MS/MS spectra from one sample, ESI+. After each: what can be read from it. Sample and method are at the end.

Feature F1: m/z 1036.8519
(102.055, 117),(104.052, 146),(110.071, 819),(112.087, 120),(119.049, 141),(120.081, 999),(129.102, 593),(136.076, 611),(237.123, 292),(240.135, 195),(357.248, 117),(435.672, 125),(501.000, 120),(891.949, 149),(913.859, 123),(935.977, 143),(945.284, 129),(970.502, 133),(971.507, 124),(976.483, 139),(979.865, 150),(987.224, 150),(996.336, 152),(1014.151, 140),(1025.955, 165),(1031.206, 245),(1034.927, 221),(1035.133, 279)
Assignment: Small ions: 136.076 C8H10NO+, 129.102 C6H13N2O+, 120.081 C8H10N+, 112.087 C5H10N3+, 110.071 C5H8N3+, 102.055 C4H8NO2+. Possible markers: 136.076 (tyrosine immonium), 120.081 (phenylalanine immonium), 110.071 (histidine immonium). Elutes at 1058 s.

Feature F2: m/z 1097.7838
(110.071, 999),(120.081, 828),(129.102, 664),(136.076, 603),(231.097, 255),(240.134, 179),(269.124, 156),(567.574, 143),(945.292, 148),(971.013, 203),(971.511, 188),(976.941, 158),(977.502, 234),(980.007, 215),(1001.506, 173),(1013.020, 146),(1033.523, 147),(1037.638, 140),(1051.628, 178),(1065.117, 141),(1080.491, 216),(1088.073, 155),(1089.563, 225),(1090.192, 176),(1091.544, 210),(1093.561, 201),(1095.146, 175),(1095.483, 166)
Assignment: Small ions: 136.076 C8H10NO+, 129.102 C6H13N2O+, 120.081 C8H10N+, 110.071 C5H8N3+. Possible markers: 136.076 (tyrosine immonium), 120.081 (phenylalanine immonium), 110.071 (histidine immonium). Elutes at 1059 s.

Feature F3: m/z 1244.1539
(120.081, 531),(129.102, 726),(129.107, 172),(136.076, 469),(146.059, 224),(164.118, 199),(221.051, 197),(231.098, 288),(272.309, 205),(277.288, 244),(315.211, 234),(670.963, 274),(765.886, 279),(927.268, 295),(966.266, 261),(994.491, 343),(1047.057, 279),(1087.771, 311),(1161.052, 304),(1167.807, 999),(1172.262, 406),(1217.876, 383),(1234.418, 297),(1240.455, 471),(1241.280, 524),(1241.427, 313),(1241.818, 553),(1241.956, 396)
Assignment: Small ions: 164.118 C9H14N3+, 136.076 C8H10NO+, 129.102 C6H13N2O+, 120.081 C8H10N+. Possible markers: 136.076 (tyrosine immonium), 120.081 (phenylalanine immonium). Elutes at 1060 s.

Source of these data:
Species: Bifidobacterium longum
Mass spectrometer: Orbitrap Fusion Lumos
Preparation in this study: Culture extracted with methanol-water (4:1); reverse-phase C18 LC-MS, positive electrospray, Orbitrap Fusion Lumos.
Sample: extract: methanol-water (4:1); material: culture; treatment: cholic acid and deoxycholic acid without GR-7; method: C18 reverse phase, positive ESI, Orbitrap Fusion Lumos; time: 8 hours
Project: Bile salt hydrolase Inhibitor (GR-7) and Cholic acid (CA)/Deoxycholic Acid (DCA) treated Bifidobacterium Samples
